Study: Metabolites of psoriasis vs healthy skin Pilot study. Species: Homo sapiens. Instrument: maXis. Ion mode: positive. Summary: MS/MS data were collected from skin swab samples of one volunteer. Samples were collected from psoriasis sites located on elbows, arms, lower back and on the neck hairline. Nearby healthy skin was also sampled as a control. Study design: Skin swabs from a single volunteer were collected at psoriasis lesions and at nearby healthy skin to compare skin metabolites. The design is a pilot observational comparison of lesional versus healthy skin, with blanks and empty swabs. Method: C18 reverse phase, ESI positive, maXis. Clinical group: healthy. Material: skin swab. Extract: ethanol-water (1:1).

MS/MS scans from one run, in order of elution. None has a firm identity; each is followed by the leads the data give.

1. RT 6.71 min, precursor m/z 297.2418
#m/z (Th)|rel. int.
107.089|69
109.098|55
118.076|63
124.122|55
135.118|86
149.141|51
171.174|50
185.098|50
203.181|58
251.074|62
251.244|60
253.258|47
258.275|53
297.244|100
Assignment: No confident match or formula.

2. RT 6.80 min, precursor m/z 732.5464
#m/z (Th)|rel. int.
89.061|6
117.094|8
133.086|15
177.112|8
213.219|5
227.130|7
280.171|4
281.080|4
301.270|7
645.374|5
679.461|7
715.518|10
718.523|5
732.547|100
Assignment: Best ion formula, uncertain: C36H78NO13+.

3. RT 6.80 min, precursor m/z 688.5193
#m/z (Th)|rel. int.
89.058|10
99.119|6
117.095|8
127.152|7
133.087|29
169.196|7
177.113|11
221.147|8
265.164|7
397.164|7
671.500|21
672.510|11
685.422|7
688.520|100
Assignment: Composition C34H74NO12+; not identified further. This scan alone may not settle the call.

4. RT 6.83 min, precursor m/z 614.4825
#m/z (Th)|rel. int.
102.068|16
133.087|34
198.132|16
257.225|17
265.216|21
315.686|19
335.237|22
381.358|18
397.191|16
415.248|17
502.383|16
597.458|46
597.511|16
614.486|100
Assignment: Best ion formula, uncertain: C31H68NO10+. This scan alone may not settle the call.

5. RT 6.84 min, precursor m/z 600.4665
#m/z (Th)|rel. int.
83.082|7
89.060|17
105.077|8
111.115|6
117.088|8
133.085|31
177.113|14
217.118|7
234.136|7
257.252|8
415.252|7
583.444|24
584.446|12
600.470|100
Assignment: Composition C30H66NO10+; not identified further. This scan alone may not settle the call.

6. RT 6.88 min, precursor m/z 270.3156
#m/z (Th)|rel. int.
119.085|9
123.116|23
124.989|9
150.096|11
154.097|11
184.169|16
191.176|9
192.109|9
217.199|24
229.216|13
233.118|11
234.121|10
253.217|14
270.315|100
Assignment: Best ion formula, uncertain: C18H40N+.

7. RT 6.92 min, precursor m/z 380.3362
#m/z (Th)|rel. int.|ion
83.086|7|C6H11+
85.107|7|
89.057|9|
107.075|8|
127.150|7|
133.086|20|
195.122|24|C8H19O5+
249.058|7|
266.330|10|
301.274|10|C18H37O3+ loss of C2H9NO2
363.311|100|C20H43O5+ loss of NH3
364.313|36|
373.783|7|
378.328|7|
Assignment: [M+NH4]+ of C20H42O5; probably 3,6,9,12-Tetraoxatetracosan-1-ol, CCCCCCCCCCCCOCCOCCOCCOCCO or a near isomer. This scan alone may not settle the call.
Possible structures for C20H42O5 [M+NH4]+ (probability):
  0.78 3,6,9,12-Tetraoxatetracosan-1-ol, CCCCCCCCCCCCOCCOCCOCCOCCO
  0.22 other

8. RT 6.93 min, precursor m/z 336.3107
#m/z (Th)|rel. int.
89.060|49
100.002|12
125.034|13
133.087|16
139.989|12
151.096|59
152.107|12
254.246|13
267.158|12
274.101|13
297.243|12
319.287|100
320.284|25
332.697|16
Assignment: Composition C18H42NO4+; not identified further. This scan alone may not settle the call.

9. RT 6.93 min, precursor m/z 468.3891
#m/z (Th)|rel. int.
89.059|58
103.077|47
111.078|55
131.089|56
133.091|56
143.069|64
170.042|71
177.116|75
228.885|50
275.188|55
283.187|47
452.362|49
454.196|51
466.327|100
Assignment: Best ion formula, uncertain: C24H54NO7+. This scan alone may not settle the call. Much of the strong signal is not assigned to this ion.

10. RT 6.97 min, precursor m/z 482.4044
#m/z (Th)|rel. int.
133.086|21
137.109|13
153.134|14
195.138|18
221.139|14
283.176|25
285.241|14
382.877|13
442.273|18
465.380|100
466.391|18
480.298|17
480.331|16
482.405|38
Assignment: Best ion formula, uncertain: C25H56NO7+. This scan alone may not settle the call.

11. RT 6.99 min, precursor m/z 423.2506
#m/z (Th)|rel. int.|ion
106.991|7|
134.985|10|C3H4O4P+
152.996|11|
162.978|29|C4H4O5P+
180.990|100|C4H6O6P+
183.215|7|
199.004|9|
237.053|17|C8H14O6P+
293.114|26|C12H22O6P+
311.125|12|C12H24O7P+
349.181|9|
367.185|14|
368.189|13|
423.249|19|precursor
Assignment: Best ion formula, uncertain: C20H40O7P+. This ion alone may not settle the call.

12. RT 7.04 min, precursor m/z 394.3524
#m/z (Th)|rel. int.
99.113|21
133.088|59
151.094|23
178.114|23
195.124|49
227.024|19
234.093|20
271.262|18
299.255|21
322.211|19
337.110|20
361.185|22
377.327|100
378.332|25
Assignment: Best ion formula, uncertain: C21H48NO5+. Much of the strong signal is not assigned to this ion.

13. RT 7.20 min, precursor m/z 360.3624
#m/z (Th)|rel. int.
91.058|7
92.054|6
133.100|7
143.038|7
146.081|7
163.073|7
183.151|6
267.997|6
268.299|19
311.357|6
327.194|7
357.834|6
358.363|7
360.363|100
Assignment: Tentatively Cetalkonium, CCCCCCCCCCCCCCCC[N+](C)(C)Cc1ccccc1 or a related isomer (C25H46N, [M]+).

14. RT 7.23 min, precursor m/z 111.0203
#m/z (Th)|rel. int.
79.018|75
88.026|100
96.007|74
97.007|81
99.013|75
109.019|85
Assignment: Best ion formula, uncertain: C2H8O3P+. This scan alone may not settle the call. Much of the strong signal is not assigned to this ion.

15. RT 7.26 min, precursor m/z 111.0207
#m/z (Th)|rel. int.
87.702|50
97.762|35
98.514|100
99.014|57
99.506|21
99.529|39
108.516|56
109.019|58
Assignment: Best ion formula, uncertain: C2H8O3P+. This scan alone may not settle the call. Much of the strong signal is not assigned to this ion.

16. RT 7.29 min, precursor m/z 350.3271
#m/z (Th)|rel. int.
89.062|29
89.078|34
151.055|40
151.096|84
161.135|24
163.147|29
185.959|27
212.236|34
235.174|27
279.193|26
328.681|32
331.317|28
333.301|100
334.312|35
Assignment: [M+NH4]+ of C19H40O4; probably 2-[2-(2-tridecoxyethoxy)ethoxy]ethanol, CCCCCCCCCCCCCOCCOCCOCCO or a near isomer.

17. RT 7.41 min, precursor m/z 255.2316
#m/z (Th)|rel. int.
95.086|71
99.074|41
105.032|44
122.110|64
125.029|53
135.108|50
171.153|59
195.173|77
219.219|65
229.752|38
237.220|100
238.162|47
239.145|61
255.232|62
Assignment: Best ion formula, uncertain: C16H31O2+.

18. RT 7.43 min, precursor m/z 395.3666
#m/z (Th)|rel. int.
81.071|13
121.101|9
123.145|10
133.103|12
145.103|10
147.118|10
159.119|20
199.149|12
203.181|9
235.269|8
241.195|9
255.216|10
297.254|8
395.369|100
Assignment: Composition C29H47+; not identified further. This scan alone may not settle the call.

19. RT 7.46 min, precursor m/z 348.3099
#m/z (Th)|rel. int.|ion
74.879|7|
75.045|11|C3H7O2+
95.087|8|
98.109|10|
109.099|18|
125.136|7|
216.202|8|
239.238|42|C16H31O+
313.201|7|
313.273|100|C19H37O3+ loss of H2O + NH3
314.278|26|
315.278|12|
331.284|29|C19H39O4+ loss of NH3
332.287|17|
Assignment: A weak lead: MG 16:0, C19H38O4, [M+NH4]+. This scan alone may not settle the call.

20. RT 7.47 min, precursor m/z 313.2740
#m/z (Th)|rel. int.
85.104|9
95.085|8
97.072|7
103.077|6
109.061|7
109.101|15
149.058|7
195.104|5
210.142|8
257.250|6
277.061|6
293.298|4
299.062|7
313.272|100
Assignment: Composition C19H37O3+; not identified further.

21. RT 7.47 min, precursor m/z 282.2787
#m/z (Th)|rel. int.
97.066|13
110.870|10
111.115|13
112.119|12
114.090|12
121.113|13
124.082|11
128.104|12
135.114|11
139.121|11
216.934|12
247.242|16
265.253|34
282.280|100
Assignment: Probably FA 18:1 amide, C18H35NO, as [M+H]+.

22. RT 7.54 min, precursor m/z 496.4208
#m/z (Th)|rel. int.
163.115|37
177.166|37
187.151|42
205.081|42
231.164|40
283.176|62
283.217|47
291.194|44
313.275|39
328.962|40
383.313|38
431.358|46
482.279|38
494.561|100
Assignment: Composition C26H58NO7+; not identified further. This scan alone may not settle the call. Much of the strong signal is not assigned to this ion.

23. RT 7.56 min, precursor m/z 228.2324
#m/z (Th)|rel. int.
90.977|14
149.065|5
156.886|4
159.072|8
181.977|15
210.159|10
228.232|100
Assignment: Best ion formula, uncertain: C14H30NO+. This scan alone may not settle the call.

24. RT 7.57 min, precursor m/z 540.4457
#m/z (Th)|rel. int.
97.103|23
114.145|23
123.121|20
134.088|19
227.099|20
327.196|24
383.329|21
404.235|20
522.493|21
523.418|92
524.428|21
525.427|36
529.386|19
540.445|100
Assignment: Best ion formula, uncertain: C28H62NO8+. This scan alone may not settle the call. Much of the strong signal is not assigned to this ion.

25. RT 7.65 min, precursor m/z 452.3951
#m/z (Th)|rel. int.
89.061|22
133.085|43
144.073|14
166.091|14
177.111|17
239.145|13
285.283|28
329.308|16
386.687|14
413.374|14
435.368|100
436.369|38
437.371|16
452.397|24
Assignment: Best ion formula, uncertain: C24H54NO6+. This scan alone may not settle the call.

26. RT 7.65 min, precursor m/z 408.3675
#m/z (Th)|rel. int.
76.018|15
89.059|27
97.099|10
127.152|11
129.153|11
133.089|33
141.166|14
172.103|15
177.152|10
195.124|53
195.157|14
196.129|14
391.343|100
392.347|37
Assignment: Best ion formula, uncertain: C22H50NO5+. This scan alone may not settle the call.

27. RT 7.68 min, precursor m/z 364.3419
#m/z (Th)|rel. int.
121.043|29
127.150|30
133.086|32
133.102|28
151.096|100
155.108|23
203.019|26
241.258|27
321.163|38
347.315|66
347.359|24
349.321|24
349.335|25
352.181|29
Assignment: Best ion formula, uncertain: C20H46NO4+. Much of the strong signal is not assigned to this ion.

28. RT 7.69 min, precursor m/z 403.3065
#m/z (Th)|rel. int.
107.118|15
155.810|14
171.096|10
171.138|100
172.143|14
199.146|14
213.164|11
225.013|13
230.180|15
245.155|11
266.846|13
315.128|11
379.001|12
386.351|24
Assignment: Tentatively Triethylene glycol bis(2-ethylhexanoate), CCCCC(CC)C(=O)OCCOCCOCCOC(=O)C(CC)CCCC or a related isomer (C22H42O6, [M+H]+). Much of the strong signal is not assigned to this ion.

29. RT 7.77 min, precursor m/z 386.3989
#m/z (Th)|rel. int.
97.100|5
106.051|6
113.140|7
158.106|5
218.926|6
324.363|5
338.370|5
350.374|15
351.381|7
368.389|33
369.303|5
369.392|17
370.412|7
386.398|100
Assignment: Best ion formula, uncertain: C24H52NO2+.
